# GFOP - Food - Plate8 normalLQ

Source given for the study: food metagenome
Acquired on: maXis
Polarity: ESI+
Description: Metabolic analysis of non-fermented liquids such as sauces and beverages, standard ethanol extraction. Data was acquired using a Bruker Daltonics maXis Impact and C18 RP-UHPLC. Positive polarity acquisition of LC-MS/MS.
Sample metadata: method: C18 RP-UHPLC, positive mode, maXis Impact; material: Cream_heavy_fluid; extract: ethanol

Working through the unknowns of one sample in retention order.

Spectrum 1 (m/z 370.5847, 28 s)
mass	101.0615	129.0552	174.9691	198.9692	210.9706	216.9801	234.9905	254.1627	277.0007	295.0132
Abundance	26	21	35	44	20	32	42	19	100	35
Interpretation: By mass alone: 129.0552 C6H9O3+.

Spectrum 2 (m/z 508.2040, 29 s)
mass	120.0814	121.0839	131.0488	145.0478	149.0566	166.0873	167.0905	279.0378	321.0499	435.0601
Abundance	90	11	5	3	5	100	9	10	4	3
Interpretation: By mass alone: 166.0873 C9H12NO2+, 120.0814 C8H10N+.

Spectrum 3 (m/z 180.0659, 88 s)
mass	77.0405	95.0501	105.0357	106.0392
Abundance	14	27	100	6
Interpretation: Ion formula probably C9H10NO3+. The call may need more than this one scan. Much of the strong signal is not assigned to this ion.

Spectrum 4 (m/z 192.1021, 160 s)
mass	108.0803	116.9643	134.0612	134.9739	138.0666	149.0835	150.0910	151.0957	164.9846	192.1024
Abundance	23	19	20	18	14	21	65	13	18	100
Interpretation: Ion formula probably C11H14NO2+. The call may need more than this one scan.

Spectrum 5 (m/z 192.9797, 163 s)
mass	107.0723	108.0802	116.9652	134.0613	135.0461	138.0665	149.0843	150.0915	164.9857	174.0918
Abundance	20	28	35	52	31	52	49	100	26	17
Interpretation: Precursor loses CO to 164.9857.

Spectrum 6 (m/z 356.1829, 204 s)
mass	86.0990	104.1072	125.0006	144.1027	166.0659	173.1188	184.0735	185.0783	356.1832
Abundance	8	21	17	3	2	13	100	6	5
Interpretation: Probably LPC 6:0, C14H30NO7P, as [M+H]+. (p = 0.75).
Peak assignments: 356.1832 C14H31NO7P+ (precursor); 184.0735 C5H15NO4P+; 173.1188 C9H17O3+; 125.0006 C2H6O4P+; 104.1072 C5H14NO+

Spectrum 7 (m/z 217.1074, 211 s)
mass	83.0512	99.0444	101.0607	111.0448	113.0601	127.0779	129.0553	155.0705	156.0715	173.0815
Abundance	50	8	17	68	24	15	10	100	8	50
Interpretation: [M+H]+ of C10H16O5; best candidate, uncertain: Lactone G (AA-DEG), O=C1CCCCC(=O)OCCOCCO1. (p = 0.61).
Ranked candidates for C10H16O5 [M+H]+: Lactone G (AA-DEG), O=C1CCCCC(=O)OCCOCCO1 61%; not listed 39%
Peak assignments: 173.0815 C8H13O4+ (C2H4O lost); 155.0705 C8H11O3+ (C2H6O2 lost); 129.0553 C6H9O3+ (C4H8O2 lost); 113.0601 C6H9O2+; 111.0448 C6H7O2+; 101.0607 C5H9O2+; 99.0444 C5H7O2+

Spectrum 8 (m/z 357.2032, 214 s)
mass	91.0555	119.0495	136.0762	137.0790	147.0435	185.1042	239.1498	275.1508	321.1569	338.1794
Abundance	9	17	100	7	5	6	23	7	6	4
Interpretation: By mass alone: 136.0762 C8H10NO+. Tentative formulas, best first: C18H33N2OS2+ (35% of fragment height).

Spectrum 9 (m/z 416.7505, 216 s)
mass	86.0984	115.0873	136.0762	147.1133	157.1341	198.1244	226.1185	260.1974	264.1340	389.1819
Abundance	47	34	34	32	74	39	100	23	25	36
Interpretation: By mass alone: 157.1341 C8H17N2O+, 147.1133 C6H15N2O2+, 136.0762 C8H10NO+, 115.0873 C5H11N2O+.

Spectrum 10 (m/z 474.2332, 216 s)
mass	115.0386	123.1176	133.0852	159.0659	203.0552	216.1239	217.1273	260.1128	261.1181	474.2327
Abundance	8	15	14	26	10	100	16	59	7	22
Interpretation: By mass alone: 159.0659 C7H11O4+, 123.1176 C9H15+.

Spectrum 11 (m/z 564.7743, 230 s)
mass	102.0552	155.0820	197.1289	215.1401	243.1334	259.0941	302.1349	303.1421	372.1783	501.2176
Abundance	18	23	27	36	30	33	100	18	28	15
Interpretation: By mass alone: 155.0820 C7H11N2O2+, 102.0552 C4H8NO2+.

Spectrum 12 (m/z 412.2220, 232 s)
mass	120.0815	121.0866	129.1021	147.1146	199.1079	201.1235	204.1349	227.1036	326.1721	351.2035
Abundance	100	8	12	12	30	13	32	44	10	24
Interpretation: By mass alone: 120.0815 C8H10N+.

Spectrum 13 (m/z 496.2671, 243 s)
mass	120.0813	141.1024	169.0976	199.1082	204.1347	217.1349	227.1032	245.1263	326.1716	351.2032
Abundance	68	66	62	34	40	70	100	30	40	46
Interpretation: By mass alone: 120.0813 C8H10N+.

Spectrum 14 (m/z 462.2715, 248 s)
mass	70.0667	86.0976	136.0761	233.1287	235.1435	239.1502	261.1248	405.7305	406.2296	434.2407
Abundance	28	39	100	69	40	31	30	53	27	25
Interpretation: By mass alone: 136.0761 C8H10NO+.

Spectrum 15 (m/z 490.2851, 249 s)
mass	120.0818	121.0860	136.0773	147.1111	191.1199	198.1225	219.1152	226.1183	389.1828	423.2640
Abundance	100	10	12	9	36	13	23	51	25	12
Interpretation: By mass alone: 120.0818 C8H10N+.
